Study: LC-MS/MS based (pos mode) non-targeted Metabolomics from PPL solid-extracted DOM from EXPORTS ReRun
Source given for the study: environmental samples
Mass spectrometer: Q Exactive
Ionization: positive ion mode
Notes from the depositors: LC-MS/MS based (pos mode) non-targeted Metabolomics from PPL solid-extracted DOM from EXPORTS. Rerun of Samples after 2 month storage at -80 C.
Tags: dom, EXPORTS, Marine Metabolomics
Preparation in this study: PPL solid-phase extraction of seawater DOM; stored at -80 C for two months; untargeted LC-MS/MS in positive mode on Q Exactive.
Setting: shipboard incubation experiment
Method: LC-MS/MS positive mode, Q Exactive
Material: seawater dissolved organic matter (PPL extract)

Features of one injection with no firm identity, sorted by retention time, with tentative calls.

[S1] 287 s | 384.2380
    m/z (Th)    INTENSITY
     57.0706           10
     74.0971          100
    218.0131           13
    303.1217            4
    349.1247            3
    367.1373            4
Formula candidates: C20H34NO6+ (score 0.19, explains 30%). Small ions: 74.0971 C4H12N+.

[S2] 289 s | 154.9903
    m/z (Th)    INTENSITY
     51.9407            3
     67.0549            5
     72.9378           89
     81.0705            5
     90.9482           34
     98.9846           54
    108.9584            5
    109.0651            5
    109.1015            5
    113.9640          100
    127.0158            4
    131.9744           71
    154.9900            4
Reads as inorganic or metal-containing ion. Confidence 0.80.

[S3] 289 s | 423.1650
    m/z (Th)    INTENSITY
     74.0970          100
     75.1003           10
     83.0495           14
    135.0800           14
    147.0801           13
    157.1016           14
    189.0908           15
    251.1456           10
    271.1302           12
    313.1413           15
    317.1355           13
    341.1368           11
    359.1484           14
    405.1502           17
Composition C21H27O9+; not identified further. This scan alone may not settle the call.

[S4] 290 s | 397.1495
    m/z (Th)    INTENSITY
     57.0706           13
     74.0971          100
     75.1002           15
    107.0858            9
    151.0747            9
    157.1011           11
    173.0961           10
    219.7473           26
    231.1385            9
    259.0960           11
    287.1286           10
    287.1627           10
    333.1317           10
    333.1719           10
Composition C19H25O9+; not identified further. This scan alone may not settle the call. Much of the strong signal is not assigned to this ion.

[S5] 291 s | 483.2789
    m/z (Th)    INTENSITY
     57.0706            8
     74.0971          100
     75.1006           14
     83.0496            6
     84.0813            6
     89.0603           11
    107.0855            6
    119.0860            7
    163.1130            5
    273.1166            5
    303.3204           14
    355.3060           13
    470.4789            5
Small ions: 119.0860 C9H11+, 107.0855 C8H11+, 89.0603 C4H9O2+, 84.0813 C5H10N+, 83.0496 C5H7O+, 74.0971 C4H12N+.

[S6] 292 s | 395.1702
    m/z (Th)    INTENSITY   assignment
     74.0971          100
     83.0497           18     C5H7O+
    147.0806           17   C10H11O+
    187.1116           17   C13H15O+
    199.1120           16   C14H15O+
    201.0903           21
    215.1066           21  C14H15O2+
    225.1279           16   C16H17O+
    271.1319           23
    285.1486           22  C18H21O3+
    313.1437           21 C19H21O4+ (loss of CH6O4)
    331.1560           29
    359.1493           20 C20H23O6+ (loss of 2 H2O)
    395.1718           17 C20H27O8+ (precursor)
C20H27O8+; most likely C20H26O8 as [M+H]+. No structure assigned. Confidence 0.89.

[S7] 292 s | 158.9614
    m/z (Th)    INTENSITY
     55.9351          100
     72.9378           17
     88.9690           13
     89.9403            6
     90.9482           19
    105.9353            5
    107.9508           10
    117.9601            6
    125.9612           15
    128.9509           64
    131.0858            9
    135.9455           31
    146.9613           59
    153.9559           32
Reads as inorganic or metal-containing ion. Confidence 0.80.

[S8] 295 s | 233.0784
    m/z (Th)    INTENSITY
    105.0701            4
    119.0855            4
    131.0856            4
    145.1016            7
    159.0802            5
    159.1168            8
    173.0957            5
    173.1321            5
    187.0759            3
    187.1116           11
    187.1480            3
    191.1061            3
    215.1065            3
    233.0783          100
C11H14NaO4+; most likely C11H14O4 as [M+Na]+. No structure assigned.

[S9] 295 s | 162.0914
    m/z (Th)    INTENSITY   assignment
     73.0288            4
     79.9492            2
     91.0547            1 C7H7+ (loss of C3H5NO)
    106.0653            2 C7H8N+ (loss of C3H4O)
    115.9705            2
    116.0707            5
    117.0701            3 C9H9+ (loss of CH3NO)
    119.0858            5 C9H11+ (loss of HNCO)
    134.0598            2 C8H8NO+ (loss of C2H4)
    138.9863            6
    139.9823            3
    144.0809           15 C10H10N+ (loss of H2O)
    145.0650           15 C10H9O+ (loss of NH3)
    162.0913          100 C10H12NO+ (precursor)
C10H12NO+; most likely C10H11NO as [M+H]+. No structure assigned. Confidence 0.77.

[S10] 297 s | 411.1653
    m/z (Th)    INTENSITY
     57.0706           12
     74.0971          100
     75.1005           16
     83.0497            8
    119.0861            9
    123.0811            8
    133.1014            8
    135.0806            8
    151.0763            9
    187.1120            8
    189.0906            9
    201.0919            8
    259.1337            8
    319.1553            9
Ion formula probably C20H27O9+. Much of the strong signal is not assigned to this ion.

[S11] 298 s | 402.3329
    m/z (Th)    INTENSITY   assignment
     57.0705            4      C4H9+
     74.0971           43    C4H12N+
    114.0917          100   C6H12NO+
    132.1021            6  C6H14NO2+
    197.1646            5 C11H21N2O+
    218.2182            8
    227.1754            4 C12H23N2O2+
    228.1599           18 C12H22NO3+
    245.1855            9
    311.2326            6
    329.2441           16 C17H33N2O4+ (loss of C4H11N)
Ion formula probably C21H44N3O4+. Confidence 0.60.

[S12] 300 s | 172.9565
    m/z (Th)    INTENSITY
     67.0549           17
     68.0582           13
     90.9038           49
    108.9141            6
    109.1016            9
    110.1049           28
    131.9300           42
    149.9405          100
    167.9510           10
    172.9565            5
Reads as inorganic or metal-containing ion. Confidence 0.80.

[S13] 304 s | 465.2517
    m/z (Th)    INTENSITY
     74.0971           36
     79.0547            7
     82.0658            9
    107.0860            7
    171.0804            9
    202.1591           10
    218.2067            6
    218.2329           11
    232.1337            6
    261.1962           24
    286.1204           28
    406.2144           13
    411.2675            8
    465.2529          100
Small ions: 171.0804 C12H11O+, 107.0860 C8H11+, 82.0658 C5H8N+, 79.0547 C6H7+, 74.0971 C4H12N+.

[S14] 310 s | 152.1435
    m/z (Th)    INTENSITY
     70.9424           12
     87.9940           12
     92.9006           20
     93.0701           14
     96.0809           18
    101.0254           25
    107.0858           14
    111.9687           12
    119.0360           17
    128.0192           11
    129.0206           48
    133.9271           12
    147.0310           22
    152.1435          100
Ion formula probably C10H18N+.

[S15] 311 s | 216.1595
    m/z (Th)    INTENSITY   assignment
     67.0550           11      C5H7+
     69.0706           29      C5H9+
     93.0704            9      C7H9+
     97.0653           15     C6H9O+
    114.0916            8   C6H12NO+
    121.0283           29
    122.0321           38
    133.9289           17
    135.1168           41 C10H15+ (loss of CH7NO3)
    151.9383           38
    152.1438           29 C10H18N+ (loss of CH2O2 + H2O)
    153.1277           23 C10H17O+ (loss of CH5NO2)
    170.1547           12 C10H20NO+ (loss of CH2O2)
    198.1488          100 C11H20NO2+ (loss of H2O)
C11H22NO3+; most likely C11H21NO3 as [M+H]+. No structure assigned. Confidence 0.89.
Ranked candidates for C11H21NO3 [M+H]+: 0.12 11-amino-11-oxoundecanoic acid, NC(=O)CCCCCCCCCC(=O)O (in silico); 0.88 other

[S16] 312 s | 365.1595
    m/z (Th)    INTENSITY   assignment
     74.0969           28
     83.0495           19     C5H7O+
    114.0916          100
    119.0856           18     C9H11+
    173.0958           19   C12H13O+
    185.0961           18   C13H13O+
    213.1270           20   C15H17O+
    241.1216           18
    255.1376           24
    273.1482           20 C17H21O3+ (loss of C2H4O4)
    301.1448           38 C18H21O4+ (loss of CH2O2 + H2O)
    319.1540           25 C18H23O5+ (loss of CH2O2)
    347.1483           19
    365.1577           22 C19H25O7+ (precursor)
C19H25O7+; most likely C19H24O7 as [M+H]+. No structure assigned. Confidence 0.93.

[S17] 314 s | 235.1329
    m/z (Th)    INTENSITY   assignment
    105.0702           28      C8H9+
    119.0857           44     C9H11+
    131.0857           41    C10H11+
    133.1016           17    C10H13+
    143.0858           21 C11H11+ (loss of C3H8O3)
    145.1015           28 C11H13+ (loss of C3H6O3)
    147.1165           18 C11H15+ (loss of C3H4O3)
    161.1325           67 C12H17+ (loss of C2H2O3)
    171.1170           57 C13H15+ (loss of CH2O2 + H2O)
    173.1329           19 C13H17+ (loss of CH2O3)
    175.0741           17
    189.1273           77 C13H17O+ (loss of CH2O2)
    217.1223           35 C14H17O2+ (loss of H2O)
    235.1322          100 C14H19O3+ (precursor)
C14H19O3+; most likely C14H18O3 as [M+H]+. No structure assigned. Confidence 0.87.

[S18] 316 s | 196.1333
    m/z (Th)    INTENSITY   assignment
     83.9301            4
    119.9508            3
    122.0966            4
    131.9509            7
    136.0760            3
    149.9613            7
    150.0906           16
    150.1277            3
    172.9776            5
    178.1228          100 C11H16NO+ (loss of H2O)
    196.1334           79 C11H18NO2+ (precursor)
Composition C11H18NO2+; not identified further. This scan alone may not settle the call. Confidence 0.98.

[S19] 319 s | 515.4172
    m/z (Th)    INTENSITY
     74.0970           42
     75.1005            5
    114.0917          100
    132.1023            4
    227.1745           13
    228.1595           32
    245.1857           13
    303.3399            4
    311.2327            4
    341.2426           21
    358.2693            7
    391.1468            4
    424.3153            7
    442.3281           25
Formula candidates: C27H55N4O5+ (score 0.08, explains 50%). Small ions: 114.0917 C6H12NO+, 74.0970 C4H12N+.

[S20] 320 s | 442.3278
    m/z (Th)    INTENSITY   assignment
     57.0707           12      C4H9+
     74.0970          100    C4H12N+
     96.0810            4    C6H10N+
    114.0916           94   C6H12NO+
    132.1016            4
    209.1645            6 C12H21N2O+
    220.0616            7 C11H10NO4+
    227.1760            8 C12H23N2O2+
    228.1597           29 C12H22NO3+
    245.1857            6 C12H25N2O3+
    340.2594            5 C18H34N3O3+
    341.2430           13
    358.2693            7
    442.3266            4 C23H44N3O5+ (precursor)
Ion formula probably C23H44N3O5+. Confidence 0.63.

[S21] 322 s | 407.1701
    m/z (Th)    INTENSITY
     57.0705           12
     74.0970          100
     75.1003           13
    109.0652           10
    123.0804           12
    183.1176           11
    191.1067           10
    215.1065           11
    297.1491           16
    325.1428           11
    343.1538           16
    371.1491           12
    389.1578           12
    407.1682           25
Composition C21H27O8+; not identified further.

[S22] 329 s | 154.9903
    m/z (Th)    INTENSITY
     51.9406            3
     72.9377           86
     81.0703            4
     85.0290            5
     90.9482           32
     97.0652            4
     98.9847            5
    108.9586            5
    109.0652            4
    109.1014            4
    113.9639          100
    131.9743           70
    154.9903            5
Reads as inorganic or metal-containing ion. Confidence 0.80.

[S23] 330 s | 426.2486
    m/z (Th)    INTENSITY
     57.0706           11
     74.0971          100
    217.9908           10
Formula candidates: C22H36NO7+ (score 0.56, explains 50%). Small ions: 74.0971 C4H12N+.

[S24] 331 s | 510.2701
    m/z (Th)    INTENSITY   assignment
     57.0705           10      C4H9+
     74.0971          100    C4H12N+
    218.2652           11
    303.3163            4
Ion formula probably C26H40NO9+. Confidence 0.59.

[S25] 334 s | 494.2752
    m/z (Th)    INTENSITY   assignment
     57.0706           11      C4H9+
     74.0971          100    C4H12N+
     89.0602            4    C4H9O2+
Ion formula probably C26H40NO8+. This scan alone may not settle the call. Confidence 0.87.

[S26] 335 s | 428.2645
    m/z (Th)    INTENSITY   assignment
     57.0706           11      C4H9+
     59.0498            6     C3H7O+
     74.0971          100    C4H12N+
    219.1230           11  C10H19O5+
Ion formula probably C22H38NO7+. Confidence 0.57.

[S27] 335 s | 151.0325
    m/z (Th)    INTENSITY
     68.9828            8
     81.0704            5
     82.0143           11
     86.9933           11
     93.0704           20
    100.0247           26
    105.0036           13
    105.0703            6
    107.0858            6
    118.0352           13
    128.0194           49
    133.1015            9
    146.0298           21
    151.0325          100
Ion formula probably C7H7N2S+. The call may need more than this one scan. Much of the strong signal is not assigned to this ion.

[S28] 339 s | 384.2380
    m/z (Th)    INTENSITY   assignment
     57.0705            8      C4H9+
     74.0970          100    C4H12N+
    100.0764            5   C5H10NO+
    114.0915            7   C6H12NO+
    303.1577            3
Ion formula probably C20H34NO6+. This ion alone may not settle the call. Confidence 0.55.

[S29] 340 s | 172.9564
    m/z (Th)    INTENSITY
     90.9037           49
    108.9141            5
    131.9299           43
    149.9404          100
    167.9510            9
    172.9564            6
Reads as inorganic or metal-containing ion. Confidence 0.80.
